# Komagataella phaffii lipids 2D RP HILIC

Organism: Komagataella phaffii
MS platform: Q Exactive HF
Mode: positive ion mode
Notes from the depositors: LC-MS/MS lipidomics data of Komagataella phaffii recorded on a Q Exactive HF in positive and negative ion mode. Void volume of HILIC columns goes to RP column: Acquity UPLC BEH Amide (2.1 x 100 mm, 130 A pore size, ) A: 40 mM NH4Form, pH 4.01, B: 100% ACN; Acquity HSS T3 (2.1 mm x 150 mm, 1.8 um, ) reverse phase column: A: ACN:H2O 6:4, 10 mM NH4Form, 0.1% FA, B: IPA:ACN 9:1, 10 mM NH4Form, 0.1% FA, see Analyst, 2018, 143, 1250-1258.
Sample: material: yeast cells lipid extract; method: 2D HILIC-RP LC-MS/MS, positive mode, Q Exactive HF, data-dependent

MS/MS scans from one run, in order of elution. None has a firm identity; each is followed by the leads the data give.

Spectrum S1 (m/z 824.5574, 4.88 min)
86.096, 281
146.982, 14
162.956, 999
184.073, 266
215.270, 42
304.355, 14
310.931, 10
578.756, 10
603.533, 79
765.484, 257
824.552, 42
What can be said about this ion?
Precursor loses C3H9N to 765.484. Fragments with one fitting formula: 86.096 C5H12N+. Formula: undetermined. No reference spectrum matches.

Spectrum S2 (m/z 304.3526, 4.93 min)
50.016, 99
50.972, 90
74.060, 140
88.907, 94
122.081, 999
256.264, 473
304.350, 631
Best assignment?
Fragments with one fitting formula: 74.060 C3H8NO+. Formula: undetermined. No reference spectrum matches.

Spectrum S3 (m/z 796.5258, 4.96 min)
71.073, 14
86.096, 349 (C5H12N+)
146.982, 17
162.956, 999 (C2H5KO4P+)
164.954, 74
184.073, 791
502.328, 18
575.501, 68 (C37H67O4+)
613.460, 23
737.451, 274 (C39H71KO8P+ (C3H9N lost))
796.515, 44
Identity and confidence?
Tentative composition C42H80KNO8P+. Likely class: Glycerophospholipids. (p = 0.50)

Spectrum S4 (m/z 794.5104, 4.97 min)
86.096, 342 (C5H12N+)
146.982, 134
162.956, 999 (C2H5KO4P+)
184.073, 142
203.006, 13
252.169, 15
304.342, 170
573.486, 67 (C37H65O4+)
611.505, 55
653.839, 17
735.438, 202 (C39H69KO8P+ (C3H9N lost))
757.930, 45
794.512, 33 (C42H78KNO8P+ precursor)
Annotation?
Likely the lipid PC 34:3 (C42H78NO8P, [M+K]+). (p = 0.75)

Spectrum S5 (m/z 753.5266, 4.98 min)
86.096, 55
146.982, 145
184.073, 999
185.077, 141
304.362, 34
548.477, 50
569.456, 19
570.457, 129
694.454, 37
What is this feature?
Tentative composition C40H76NNaO8P+. Likely class: Glycerophospholipids. The selected precursor is its M+1 isotope peak. (p = 0.84)

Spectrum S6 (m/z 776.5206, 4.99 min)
65.937, 31
86.097, 259 (C5H12N+)
146.982, 837 (C2H5NaO4P+)
184.073, 304
185.078, 29
186.078, 32
215.274, 122
279.279, 25
359.951, 26
571.474, 269 (C37H63O4+)
593.456, 999
717.448, 215 (C39H67NaO8P+ (C3H9N lost))
776.511, 41 (C42H76NNaO8P+ precursor)
Identity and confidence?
Tentatively the lipid PC 34:4 (C42H76NO8P, [M+Na]+). (p = 0.52)

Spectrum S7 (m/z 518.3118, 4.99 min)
85.065, 141 (C5H9O+)
91.943, 60
111.080, 151 (C7H11O+)
123.928, 60
142.038, 59
147.081, 999 (C10H11O+)
153.091, 300 (C9H13O2+)
171.101, 757 (C9H15O3+)
262.712, 79
304.367, 120
314.961, 64
335.186, 112 (C19H27O5+ (C10H17NO2 lost))
What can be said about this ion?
Tentative composition C29H44NO7+. This ion alone may not settle the call. (p = 0.79)

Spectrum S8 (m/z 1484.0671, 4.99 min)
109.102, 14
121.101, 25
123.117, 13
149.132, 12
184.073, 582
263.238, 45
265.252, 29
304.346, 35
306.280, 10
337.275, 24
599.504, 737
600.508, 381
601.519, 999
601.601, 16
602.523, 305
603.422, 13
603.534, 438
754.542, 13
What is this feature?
Tentative composition C82H153N2O16P2+. This ion alone may not settle the call. Much of the strong signal is not assigned to this ion.

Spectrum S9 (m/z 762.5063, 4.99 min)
86.096, 19
120.966, 108
164.008, 260 (C2H8NNaO4P+)
184.073, 999
185.077, 242
186.078, 129
304.346, 19
439.224, 22
599.504, 116
621.486, 273
719.464, 41 (C39H69NaO8P+ (C2H5N lost))
762.502, 15 (C41H74NNaO8P+ precursor)
What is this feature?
Tentative composition C41H74NNaO8P+. Likely class: Glycerophospholipids. (p = 0.74)

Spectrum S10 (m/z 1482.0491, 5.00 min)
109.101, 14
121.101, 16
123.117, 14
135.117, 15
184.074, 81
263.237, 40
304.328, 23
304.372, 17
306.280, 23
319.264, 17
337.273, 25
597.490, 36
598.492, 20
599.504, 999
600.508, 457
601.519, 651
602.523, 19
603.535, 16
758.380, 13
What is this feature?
Tentative composition C80H152N2NaO16P2+. This ion alone may not settle the call. Much of the strong signal is not assigned to this ion.

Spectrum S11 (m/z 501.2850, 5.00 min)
57.070, 18
69.034, 34
71.049, 18
79.054, 14
81.070, 29
83.049, 15
85.065, 237 (C5H9O+)
87.907, 14
93.070, 20
99.045, 20
103.075, 17
107.086, 21
109.065, 78 (C7H9O+)
111.081, 208 (C7H11O+)
123.082, 31
125.096, 32
127.076, 22
129.091, 55 (C7H13O2+)
133.102, 64 (C10H13+)
135.080, 25
141.092, 15
147.081, 999 (C10H11O+)
149.096, 33
153.091, 258 (C9H13O2+)
165.091, 59 (C10H13O2+)
171.102, 291 (C9H15O3+)
188.963, 15
189.113, 67 (C9H17O4+)
304.322, 32
304.363, 42
335.185, 27
Annotation?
Tentatively CCCc1ccc(C2OC(C(O)CO)C3OC(c4ccc(CCOC)cc4)OC(CCC)C3O2)cc1 or a related isomer (C29H40O7, [M+H]+). (p = 0.51).
Ranked candidates for C29H40O7 [M+H]+: 9% CCCc1ccc(C2OC(C(O)CO)C3OC(c4ccc(CCCO)cc4)OC(CCC)C3O2)cc1 (in silico) | 3% CCCc1ccc(C2OC(C(O)CO)C3OC(c4ccc(CCOC)cc4)OC(CCC)C3O2)cc1 | 88% other

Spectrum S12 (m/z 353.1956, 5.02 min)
69.034, 22
85.065, 80 (C5H9O+)
109.064, 30
111.081, 146 (C7H11O+)
125.095, 22
147.080, 999 (C10H11O+)
153.091, 80 (C9H13O2+)
170.082, 17
171.101, 81 (C9H15O3+ (C10H14O3 lost))
189.112, 25
304.339, 110
Which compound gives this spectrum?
Likely formula C19H28O6 ([M+H]+, ion C19H29O6+). (p = 0.89)

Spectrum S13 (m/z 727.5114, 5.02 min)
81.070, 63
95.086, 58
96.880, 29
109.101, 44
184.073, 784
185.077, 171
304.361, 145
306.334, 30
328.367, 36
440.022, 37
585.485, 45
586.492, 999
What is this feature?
Precursor loses C2H8NO4P to 586.492. Fragments with one fitting formula: 95.086 C7H11+, 81.070 C6H9+. Formula: undetermined. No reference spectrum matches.

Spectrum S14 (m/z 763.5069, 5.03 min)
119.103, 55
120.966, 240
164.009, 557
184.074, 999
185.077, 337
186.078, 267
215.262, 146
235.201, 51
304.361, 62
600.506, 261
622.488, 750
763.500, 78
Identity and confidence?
Tentative composition C41H74NNaO8P+. The selected precursor is its M+1 isotope peak. (p = 0.69)

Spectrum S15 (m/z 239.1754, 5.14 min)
80.014, 11 (C4H2NO+ (C9H21NO lost))
89.060, 53
90.977, 10
104.901, 10
121.914, 11
123.117, 195 (C9H15+ (C4H8N2O2 lost))
148.944, 11
166.086, 138 (C9H12NO2+ (C4H11N lost))
214.754, 17
222.149, 20 (C13H20NO2+ (NH3 lost))
239.176, 999 (C13H23N2O2+ precursor)
What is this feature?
Tentatively 1-(2,2,6,6-tetramethylpiperidin-4-yl)pyrrolidine-2,5-dione, CC1(C)CC(N2C(=O)CCC2=O)CC(C)(C)N1 (C13H22N2O2, [M+H]+). (p = 0.52).
Ranked candidates for C13H22N2O2 [M+H]+: 52% 1-(2,2,6,6-tetramethylpiperidin-4-yl)pyrrolidine-2,5-dione, CC1(C)CC(N2C(=O)CCC2=O)CC(C)(C)N1 | 48% other
